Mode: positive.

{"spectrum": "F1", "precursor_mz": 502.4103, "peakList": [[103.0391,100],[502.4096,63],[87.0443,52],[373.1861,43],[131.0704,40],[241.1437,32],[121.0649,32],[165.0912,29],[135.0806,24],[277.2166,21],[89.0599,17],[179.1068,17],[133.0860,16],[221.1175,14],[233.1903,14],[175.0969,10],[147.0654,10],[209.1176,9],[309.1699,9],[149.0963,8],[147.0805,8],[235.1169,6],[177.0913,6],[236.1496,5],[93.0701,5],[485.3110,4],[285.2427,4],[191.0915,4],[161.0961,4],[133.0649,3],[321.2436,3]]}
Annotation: Ion formula probably C28H56NO6+. This spectrum alone may not be enough to confirm it. Estimated probability 0.60. It comes off at 10.3 min.

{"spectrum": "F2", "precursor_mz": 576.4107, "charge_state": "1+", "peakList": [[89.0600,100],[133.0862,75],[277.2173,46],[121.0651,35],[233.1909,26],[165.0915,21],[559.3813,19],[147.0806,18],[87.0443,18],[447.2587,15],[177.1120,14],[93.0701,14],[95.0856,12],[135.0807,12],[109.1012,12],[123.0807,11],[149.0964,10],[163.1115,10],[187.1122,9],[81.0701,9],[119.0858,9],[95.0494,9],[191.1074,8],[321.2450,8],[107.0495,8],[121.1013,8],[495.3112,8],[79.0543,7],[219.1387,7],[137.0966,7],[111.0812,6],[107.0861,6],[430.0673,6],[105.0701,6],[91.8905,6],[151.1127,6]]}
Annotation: [M+NH4]+ of C30H54O9; a weak lead is CCCCCCCCc1ccc(OCCOCCOCCOCCOCCOCCOCCOCCO)cc1 or something close to it. Likely class: Benzene and substituted derivatives. Estimated probability 0.51. It comes off at 10.3 min.
Structure candidates for C30H54O9 [M+NH4]+, most likely first: Anapoe-X-114, CC(C)(C)CC(C)(C)c1ccc(OCCOCCOCCOCCOCCOCCOCCOCCO)cc1: 0.30; CCCCCCCCc1ccc(OCCOCCOCCOCCOCCOCCOCCOCCO)cc1: 0.11; other: 0.59

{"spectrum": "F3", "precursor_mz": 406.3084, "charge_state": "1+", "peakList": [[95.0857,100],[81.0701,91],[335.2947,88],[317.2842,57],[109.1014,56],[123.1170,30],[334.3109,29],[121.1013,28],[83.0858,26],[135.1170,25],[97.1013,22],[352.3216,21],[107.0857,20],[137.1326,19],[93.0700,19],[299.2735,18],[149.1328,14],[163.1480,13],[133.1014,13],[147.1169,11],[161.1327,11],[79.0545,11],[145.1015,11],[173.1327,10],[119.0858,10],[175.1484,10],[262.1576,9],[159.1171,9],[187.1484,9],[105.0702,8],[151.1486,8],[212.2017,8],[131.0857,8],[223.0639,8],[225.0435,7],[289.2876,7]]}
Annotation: Fragments with one fitting formula: 123.1170 C9H15+, 121.1013 C9H13+, 109.1014 C8H13+, 95.0857 C7H11+, 81.0701 C6H9+. Formula candidates: C21H45NO4P+ 0.49. It comes off at 10.4 min.

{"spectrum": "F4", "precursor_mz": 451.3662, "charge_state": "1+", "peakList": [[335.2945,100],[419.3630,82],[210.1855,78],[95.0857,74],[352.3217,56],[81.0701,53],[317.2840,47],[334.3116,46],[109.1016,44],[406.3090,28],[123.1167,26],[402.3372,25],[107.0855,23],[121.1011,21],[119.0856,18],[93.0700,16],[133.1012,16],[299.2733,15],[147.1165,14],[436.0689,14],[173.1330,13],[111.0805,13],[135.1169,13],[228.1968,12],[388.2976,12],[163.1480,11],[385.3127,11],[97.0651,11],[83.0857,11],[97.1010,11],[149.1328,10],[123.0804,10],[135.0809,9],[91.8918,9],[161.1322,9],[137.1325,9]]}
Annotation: Losses from the precursor: C2H7N to 406.3090. Fragments with one fitting formula: 123.1167 C9H15+, 109.1016 C8H13+, 107.0855 C8H11+, 95.0857 C7H11+, 81.0701 C6H9+. It comes off at 10.4 min.

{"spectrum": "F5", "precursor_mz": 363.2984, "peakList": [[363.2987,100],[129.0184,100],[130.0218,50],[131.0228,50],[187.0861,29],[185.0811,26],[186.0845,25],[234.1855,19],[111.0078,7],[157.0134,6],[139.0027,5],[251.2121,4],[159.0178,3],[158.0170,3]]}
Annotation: Composition C20H40N2NaO2+; not identified further. Another ion of the same compound would help confirm this. It comes off at 10.4 min.

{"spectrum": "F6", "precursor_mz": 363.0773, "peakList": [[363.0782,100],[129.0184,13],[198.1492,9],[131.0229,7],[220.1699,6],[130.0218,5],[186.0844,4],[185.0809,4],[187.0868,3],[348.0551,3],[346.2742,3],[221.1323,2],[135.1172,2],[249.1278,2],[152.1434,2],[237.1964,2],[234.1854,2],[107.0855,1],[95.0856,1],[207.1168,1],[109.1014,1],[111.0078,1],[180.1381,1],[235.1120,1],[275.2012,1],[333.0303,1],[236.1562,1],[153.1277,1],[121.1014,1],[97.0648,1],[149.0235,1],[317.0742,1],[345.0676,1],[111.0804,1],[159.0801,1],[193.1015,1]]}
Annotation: Fragments with one fitting formula: 152.1434 C10H18N+, 135.1172 C10H15+, 129.0184 C5H5O4+, 107.0855 C8H11+, 95.0856 C7H11+. It comes off at 10.5 min.

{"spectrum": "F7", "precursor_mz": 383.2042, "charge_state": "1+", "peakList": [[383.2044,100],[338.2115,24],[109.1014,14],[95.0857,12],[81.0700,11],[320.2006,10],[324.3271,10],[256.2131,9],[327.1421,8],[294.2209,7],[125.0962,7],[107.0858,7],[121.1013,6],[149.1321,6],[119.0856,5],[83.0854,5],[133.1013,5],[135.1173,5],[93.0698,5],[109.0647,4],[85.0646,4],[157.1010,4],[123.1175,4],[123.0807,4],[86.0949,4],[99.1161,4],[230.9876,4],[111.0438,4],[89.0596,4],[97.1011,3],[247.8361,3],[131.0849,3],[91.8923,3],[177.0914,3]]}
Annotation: Losses from the precursor: C4H8 to 327.1421. Fragments with one fitting formula: 125.0962 C8H13O+, 109.1014 C8H13+, 107.0858 C8H11+, 95.0857 C7H11+, 81.0700 C6H9+. It comes off at 10.5 min.

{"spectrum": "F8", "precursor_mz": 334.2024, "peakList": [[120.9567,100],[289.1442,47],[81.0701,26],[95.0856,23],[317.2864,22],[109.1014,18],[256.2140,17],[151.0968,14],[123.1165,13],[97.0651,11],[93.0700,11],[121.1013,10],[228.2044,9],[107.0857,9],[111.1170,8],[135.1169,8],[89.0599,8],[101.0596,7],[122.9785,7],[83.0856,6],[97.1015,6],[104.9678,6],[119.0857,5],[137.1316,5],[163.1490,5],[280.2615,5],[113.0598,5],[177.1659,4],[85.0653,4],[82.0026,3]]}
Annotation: Losses from the precursor: C2H7N to 289.1442. Fragments with one fitting formula: 151.0968 C6H15O4+, 123.1165 C9H15+, 109.1014 C8H13+, 95.0856 C7H11+, 81.0701 C6H9+. It comes off at 10.5 min.

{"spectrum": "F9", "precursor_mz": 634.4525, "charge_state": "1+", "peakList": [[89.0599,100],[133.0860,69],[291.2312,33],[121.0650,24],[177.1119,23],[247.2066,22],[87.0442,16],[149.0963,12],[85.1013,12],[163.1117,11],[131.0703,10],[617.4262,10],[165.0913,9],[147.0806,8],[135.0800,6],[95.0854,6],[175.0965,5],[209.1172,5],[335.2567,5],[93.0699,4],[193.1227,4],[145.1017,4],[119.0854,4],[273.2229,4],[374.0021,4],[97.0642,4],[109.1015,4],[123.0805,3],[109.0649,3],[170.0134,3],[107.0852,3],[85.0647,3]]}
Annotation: [M+NH4]+ of C33H60O10; best candidate, uncertain: Nonoxynol-9, CCCCCCCCCc1ccc(OCCOCCOCCOCCOCCOCCOCCOCCOCCO)cc1. Estimated probability 0.52. It comes off at 10.5 min.
Structure candidates for C33H60O10 [M+NH4]+, most likely first: Nonoxynol-9, CCCCCCCCCc1ccc(OCCOCCOCCOCCOCCOCCOCCOCCOCCO)cc1: 0.52; CCCCCCC(C)(C)c1ccc(OCCOCCOCCOCCOCCOCCOCCOCCOCCO)cc1: 0.08; CCC(C)CC(C)(CC)c1ccc(OCCOCCOCCOCCOCCOCCOCCOCCOCCO)cc1: 0.06; CCC(C)CCC(CC)c1ccc(OCCOCCOCCOCCOCCOCCOCCOCCOCCO)cc1: 0.06; other: 0.28

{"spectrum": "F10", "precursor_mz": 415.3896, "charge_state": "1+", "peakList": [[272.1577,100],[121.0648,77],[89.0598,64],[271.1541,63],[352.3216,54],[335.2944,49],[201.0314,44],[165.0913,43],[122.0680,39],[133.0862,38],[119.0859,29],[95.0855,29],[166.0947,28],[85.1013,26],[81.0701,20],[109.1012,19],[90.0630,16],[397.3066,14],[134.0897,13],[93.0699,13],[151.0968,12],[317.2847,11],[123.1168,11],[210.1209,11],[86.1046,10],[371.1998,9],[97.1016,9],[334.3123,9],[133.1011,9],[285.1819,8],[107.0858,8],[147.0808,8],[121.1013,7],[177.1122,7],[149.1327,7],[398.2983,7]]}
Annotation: Fragments with one fitting formula: 165.0913 C10H13O2+, 133.0862 C6H13O3+, 121.0648 C8H9O+, 119.0859 C9H11+, 89.0598 C4H9O2+. Commonly read as 133.0862 (polyethylene glycol unit), 89.0598 (polyethylene glycol unit), though other structures fit. It comes off at 10.6 min.

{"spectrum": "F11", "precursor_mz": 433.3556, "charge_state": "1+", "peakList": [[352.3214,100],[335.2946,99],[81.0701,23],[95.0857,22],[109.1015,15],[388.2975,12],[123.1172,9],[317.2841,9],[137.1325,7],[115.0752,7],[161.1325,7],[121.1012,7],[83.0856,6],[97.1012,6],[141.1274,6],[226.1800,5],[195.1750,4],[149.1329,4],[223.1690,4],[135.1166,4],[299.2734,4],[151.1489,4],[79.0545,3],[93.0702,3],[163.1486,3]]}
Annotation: Losses from the precursor: C2H7N to 388.2975. Fragments with one fitting formula: 137.1325 C10H17+, 123.1172 C9H15+, 109.1015 C8H13+, 95.0857 C7H11+, 81.0701 C6H9+. It comes off at 11.0 min.

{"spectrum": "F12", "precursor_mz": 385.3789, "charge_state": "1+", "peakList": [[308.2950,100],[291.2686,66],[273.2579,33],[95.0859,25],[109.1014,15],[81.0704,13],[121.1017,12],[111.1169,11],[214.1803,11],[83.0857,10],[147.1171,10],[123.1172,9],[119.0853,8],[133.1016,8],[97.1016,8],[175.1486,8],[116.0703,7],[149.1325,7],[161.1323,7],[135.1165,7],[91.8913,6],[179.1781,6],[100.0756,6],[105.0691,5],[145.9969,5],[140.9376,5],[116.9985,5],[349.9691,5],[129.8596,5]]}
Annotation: Fragments with one fitting formula: 121.1017 C9H13+, 111.1169 C8H15+, 109.1014 C8H13+, 95.0859 C7H11+, 81.0704 C6H9+. Formula candidates: C23H49N2O2+ 0.55. If right, neutral C23H48N2O2, [M+H]+. It comes off at 11.1 min.

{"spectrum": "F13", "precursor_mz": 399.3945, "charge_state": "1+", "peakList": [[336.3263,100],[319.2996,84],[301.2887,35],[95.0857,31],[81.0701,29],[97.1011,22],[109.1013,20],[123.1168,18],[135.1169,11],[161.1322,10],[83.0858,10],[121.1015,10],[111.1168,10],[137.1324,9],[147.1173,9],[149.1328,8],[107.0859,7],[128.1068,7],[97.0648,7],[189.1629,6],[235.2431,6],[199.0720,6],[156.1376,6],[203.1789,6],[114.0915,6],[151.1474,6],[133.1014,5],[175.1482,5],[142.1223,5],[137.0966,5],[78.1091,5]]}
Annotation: Fragments with one fitting formula: 123.1168 C9H15+, 109.1013 C8H13+, 97.1011 C7H13+, 95.0857 C7H11+, 81.0701 C6H9+. Formula candidates: C24H51N2O2+ 0.49. It comes off at 11.6 min.

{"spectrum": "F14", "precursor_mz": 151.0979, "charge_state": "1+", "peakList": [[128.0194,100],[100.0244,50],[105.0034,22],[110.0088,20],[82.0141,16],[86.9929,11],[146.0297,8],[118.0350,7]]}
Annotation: Composition C7H11N4+; not identified further. This scan alone may not settle the call. Much of the strong signal is not assigned to this ion. It comes off at 13.0 min.

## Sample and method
Source given for the study: Ocean Environmental Samples
Acquired on: Q Exactive
Run details: method: Q Exactive LC-MS
Title: 220420 PlumesBlooms EnvMetabOrbi
Tags: Ocean
